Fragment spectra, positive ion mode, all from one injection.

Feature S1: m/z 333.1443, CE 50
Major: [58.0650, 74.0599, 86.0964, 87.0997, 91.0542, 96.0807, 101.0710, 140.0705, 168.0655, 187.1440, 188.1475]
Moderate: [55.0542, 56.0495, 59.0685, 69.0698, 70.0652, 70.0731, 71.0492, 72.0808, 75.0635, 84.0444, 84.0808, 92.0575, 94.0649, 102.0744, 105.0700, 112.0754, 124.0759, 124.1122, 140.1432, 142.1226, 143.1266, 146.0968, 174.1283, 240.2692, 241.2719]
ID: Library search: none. No confident formula. By mass alone: 168.0655 C8H10NO3+, 146.0968 C10H12N+, 142.1226 C8H16NO+, 140.0705 C7H10NO2+, 124.1122 C8H14N+, 124.0759 C7H10NO+, 112.0754 C6H10NO+, 105.0700 C8H9+, 101.0710 C4H9N2O+, 96.0807 C6H10N+, 94.0649 C6H8N+, 91.0542 C7H7+, 86.0964 C5H12N+, 84.0808 C5H10N+, 84.0444 C4H6NO+, 74.0599 C3H8NO+, 72.0808 C4H10N+, 71.0492 C4H7O+, 70.0652 C4H8N+, 69.0698 C5H9+, 58.0650 C3H8N+, 56.0495 C3H6N+, 55.0542 C4H7+. Commonly read as 91.0542 (benzyl or tropylium), 86.0964 (leucine or isoleucine immonium), though other structures fit. The spectrum may be mixed. Observed at 283 s.

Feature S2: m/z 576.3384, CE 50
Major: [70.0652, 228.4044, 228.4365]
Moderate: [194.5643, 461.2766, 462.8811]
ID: Tentative composition C29H46N5O7+. This scan alone may not settle the call. Some main peaks are unassigned, so the spectrum may be mixed. Observed at 281 s.

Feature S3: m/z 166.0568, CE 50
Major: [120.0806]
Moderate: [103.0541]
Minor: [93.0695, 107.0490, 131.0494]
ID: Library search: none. No confident formula. By mass alone: 120.0806 C8H10N+, 103.0541 C8H7+. Commonly read as 120.0806 (phenylalanine immonium), though other structures fit. The spectrum may be mixed. Observed at 284 s.

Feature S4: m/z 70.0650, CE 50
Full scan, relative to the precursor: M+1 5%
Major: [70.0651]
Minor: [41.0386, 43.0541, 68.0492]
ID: Composition C4H8N+; not identified further. Observed at 283 s.
Annotated peaks: 41.0386 = C3H5+ (CH3N lost) | 43.0541 = C3H7+ (HCN lost) | 70.0651 = precursor

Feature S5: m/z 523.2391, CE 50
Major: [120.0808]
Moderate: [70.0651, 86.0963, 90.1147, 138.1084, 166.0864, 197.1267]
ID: Composition C24H35N4O9+; not identified further. This scan alone may not settle the call. The spectrum may be mixed. Observed at 281 s.
Annotated peaks: 70.0651 = C4H8N+ | 86.0963 = C5H12N+ | 120.0808 = C8H10N+ | 166.0864 = C9H12NO2+

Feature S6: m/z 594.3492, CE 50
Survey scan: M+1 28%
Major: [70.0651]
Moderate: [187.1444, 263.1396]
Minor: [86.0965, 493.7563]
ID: Tentative composition C29H48N5O8+. Observed at 282 s.
Annotated peaks: 70.0651 = C4H8N+ | 187.1444 = C9H19N2O2+ | 263.1396 = C14H19N2O3+

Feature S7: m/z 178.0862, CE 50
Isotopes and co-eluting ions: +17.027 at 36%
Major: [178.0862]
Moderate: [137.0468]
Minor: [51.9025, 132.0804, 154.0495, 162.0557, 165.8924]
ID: C10H12NO2+; most likely C10H11NO2 as [M+H]+. No structure assigned. This scan alone may not settle the call. Observed at 287 s.
Annotated peaks: 132.0804 = C9H10N+ (CH2O2 lost) | 137.0468 = C7H7NO2+• | 162.0557 = C9H8NO2+ (CH4 lost) | 178.0862 = precursor
Possible structures for C10H11NO2 [M+H]+ (probability): 6-(2-methylcyclopropyl)pyridine-3-carboxylic acid, CC1CC1c1ccc(C(=O)O)cn1 7% | dehydrofusaric acid, C=CCCc1ccc(C(=O)O)nc1 3% | something else 90%

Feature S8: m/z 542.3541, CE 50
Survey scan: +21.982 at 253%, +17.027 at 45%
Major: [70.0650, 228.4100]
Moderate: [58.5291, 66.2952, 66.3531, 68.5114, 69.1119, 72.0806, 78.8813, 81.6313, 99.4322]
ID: Tentative composition C26H48N5O7+. This scan alone may not settle the call. Some main peaks are unassigned, so the spectrum may be mixed. Observed at 283 s.

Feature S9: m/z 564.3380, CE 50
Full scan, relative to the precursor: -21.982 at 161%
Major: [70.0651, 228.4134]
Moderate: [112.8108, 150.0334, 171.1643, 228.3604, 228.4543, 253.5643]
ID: Tentative composition C26H47N5NaO7+. This ion alone may not settle the call. Some main peaks are unassigned, so the spectrum may be mixed. Observed at 286 s.

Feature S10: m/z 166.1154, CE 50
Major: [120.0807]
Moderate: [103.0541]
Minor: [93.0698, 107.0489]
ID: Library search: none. No confident formula. The spectrum may be mixed. Observed at 287 s.

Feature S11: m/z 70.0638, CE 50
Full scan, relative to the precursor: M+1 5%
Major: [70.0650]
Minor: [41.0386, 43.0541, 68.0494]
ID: Tentative composition C4H8N+. Observed at 287 s.
Annotated peaks: 41.0386 = C3H5+ (CH3N lost) | 43.0541 = C3H7+ (HCN lost) | 70.0650 = precursor

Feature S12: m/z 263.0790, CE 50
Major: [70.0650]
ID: Composition C11H16KN2O3+; not identified further. This ion alone may not settle the call. The spectrum may be mixed. Observed at 288 s.
Annotated peaks: 70.0650 = C4H8N+ (C7H8KNO3 lost)

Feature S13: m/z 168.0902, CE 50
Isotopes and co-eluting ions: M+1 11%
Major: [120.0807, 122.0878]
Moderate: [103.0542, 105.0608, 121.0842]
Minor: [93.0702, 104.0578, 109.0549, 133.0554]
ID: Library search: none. No confident formula. By mass alone: 120.0807 C8H10N+, 103.0542 C8H7+. Commonly read as 120.0807 (phenylalanine immonium), though other structures fit. Observed at 287 s.

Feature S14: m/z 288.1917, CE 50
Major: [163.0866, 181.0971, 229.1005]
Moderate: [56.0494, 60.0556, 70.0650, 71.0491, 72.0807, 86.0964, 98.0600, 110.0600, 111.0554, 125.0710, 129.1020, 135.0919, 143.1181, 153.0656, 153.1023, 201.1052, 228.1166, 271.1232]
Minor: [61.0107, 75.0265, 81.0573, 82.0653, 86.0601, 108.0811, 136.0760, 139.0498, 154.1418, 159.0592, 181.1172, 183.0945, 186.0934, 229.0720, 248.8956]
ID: Composition C13H26N3O4+; not identified further. This scan alone may not settle the call. Some main peaks are unassigned, so the spectrum may be mixed. The spectrum may be mixed. Observed at 285 s.

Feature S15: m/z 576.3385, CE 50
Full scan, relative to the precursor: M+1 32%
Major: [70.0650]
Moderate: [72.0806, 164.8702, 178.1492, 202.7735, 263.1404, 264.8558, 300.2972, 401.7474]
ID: Tentative composition C29H46N5O7+. This ion alone may not settle the call. Observed at 287 s.
Annotated peaks: 70.0650 = C4H8N+ | 72.0806 = C4H10N+

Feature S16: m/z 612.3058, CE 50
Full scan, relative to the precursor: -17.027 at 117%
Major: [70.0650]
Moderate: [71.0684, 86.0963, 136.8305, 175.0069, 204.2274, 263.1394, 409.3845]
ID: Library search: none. No confident formula. By mass alone: 86.0963 C5H12N+, 70.0650 C4H8N+. Commonly read as 70.0650 (proline immonium), though other structures fit. Observed at 284 s.

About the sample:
Instrument: Thermo Orbitrap Exploris 240
Run type: pooled QC
This injection: material: Bacterial cells
Title: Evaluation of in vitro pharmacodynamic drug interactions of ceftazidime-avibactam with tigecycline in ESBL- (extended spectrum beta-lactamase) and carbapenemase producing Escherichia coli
